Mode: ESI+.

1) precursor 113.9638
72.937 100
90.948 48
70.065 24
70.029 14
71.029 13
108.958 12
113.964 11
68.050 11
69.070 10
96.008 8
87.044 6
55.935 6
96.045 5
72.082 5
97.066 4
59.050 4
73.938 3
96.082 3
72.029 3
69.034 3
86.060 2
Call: Probably not a sample metabolite as such: iron adduct ion, FeC2H4NO+. Estimated probability 0.97. Retention 2.5 min.

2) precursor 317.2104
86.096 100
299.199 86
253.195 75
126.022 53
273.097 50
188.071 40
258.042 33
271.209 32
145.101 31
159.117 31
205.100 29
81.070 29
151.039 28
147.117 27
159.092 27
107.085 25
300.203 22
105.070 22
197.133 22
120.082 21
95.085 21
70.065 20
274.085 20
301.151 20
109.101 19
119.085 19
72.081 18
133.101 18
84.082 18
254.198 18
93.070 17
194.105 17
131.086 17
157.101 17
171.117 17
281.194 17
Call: Precursor loses H2O to 299.199, CH2O2 + H2O to 253.195. Small ions: 159.117 C12H15+, 147.117 C11H15+, 145.101 C11H13+, 86.096 C5H12N+, 81.070 C6H9+. Possible markers: 86.096 (leucine or isoleucine immonium). Retention 2.5 min.

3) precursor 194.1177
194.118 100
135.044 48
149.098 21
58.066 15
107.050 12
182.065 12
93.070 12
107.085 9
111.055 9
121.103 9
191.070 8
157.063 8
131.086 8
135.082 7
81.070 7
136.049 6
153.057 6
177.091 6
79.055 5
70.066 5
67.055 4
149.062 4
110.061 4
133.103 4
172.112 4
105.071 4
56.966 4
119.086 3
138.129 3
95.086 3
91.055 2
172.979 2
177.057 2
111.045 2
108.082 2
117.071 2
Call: Precursor loses NH3 to 177.091, C3H9N to 135.044. Main product ions: 135.044 C8H7O2+, 107.085 C8H11+, 93.070 C7H9+, 58.066 C3H8N+. Ion C11H16NO2+, likely [M+H]+ of C11H15NO2; structure open. Estimated probability 0.81. Retention 2.6 min.

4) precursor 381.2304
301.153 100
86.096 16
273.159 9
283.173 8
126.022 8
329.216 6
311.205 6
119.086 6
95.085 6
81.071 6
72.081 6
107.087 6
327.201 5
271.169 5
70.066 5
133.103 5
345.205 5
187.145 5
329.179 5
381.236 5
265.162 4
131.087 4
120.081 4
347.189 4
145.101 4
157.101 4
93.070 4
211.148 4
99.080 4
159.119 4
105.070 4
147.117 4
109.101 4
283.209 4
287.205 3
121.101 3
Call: Small ions: 119.086 C9H11+, 95.085 C7H11+, 86.096 C5H12N+, 81.071 C6H9+, 72.081 C4H10N+. Possible markers: 86.096 (leucine or isoleucine immonium). Retention 2.6 min.

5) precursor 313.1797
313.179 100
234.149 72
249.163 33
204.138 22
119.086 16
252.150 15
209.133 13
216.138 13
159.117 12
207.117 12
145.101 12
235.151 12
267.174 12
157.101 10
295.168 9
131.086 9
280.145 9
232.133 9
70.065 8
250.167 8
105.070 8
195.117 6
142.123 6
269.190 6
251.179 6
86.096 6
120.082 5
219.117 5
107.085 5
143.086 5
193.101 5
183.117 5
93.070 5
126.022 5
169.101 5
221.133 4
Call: Precursor loses H2O to 295.168, CH2O2 to 267.174, CH2O2 + H2O to 249.163. Small ions: 159.117 C12H15+, 157.101 C12H13+, 145.101 C11H13+, 131.086 C10H11+, 119.086 C9H11+. Retention 2.6 min.

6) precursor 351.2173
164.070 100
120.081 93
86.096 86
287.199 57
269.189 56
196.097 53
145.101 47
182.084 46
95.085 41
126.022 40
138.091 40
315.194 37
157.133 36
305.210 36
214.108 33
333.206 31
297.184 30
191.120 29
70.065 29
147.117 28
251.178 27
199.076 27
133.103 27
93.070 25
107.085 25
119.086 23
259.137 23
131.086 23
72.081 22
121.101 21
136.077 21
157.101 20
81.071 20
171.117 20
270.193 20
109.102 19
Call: Precursor loses H2O to 333.206. Small ions: 145.101 C11H13+, 120.081 C8H10N+, 95.085 C7H11+, 86.096 C5H12N+, 70.065 C4H8N+. Possible markers: 120.081 (phenylalanine immonium), 86.096 (leucine or isoleucine immonium), 70.065 (proline immonium). Retention 2.6 min.

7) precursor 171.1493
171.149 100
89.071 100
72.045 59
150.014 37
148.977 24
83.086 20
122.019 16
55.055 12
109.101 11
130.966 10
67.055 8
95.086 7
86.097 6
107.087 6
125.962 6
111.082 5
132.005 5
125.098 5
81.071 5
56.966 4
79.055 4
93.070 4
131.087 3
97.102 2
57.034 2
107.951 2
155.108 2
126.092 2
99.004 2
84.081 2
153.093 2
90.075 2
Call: Tentatively 3-Cyclohexyl-1,1-dimethylurea, CN(C)C(=O)NC1CCCCC1 (C9H18N2O, [M+H]+). Estimated probability 0.62. Retention 2.6 min.
Chance of each structure for C9H18N2O [M+H]+: 3-Cyclohexyl-1,1-dimethylurea, CN(C)C(=O)NC1CCCCC1, p=62%; not listed, p=38%

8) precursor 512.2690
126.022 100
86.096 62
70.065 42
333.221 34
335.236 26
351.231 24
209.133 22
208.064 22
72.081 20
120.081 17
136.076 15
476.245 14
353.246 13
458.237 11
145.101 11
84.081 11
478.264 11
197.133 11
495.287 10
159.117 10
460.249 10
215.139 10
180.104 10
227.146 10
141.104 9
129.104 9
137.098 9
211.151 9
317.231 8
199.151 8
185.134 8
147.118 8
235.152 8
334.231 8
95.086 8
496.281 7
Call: Precursor loses 3 H2O to 458.237. Best ion formula, uncertain: C26H42NO7S+. This scan alone may not settle the call. Estimated probability 0.77. Retention 2.7 min.

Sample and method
Source: Mus musculus
MS platform: Q-Exactive
Preparation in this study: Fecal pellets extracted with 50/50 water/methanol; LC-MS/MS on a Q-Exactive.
Extract: 50/50 water/methanol
Medium: high-fat diet
Cage: 7
Genotype: LDLR knockout
Treatment: room air control
Setting: On counter
Time: collection 6
Dose: 6 weeks
Latitude and longitude as deposited: 32.84 N, 117.26 W
Material: feces
Title: Mouse Fecal Metabolites
Tags: Mouse, Fecal, Feces
Accession: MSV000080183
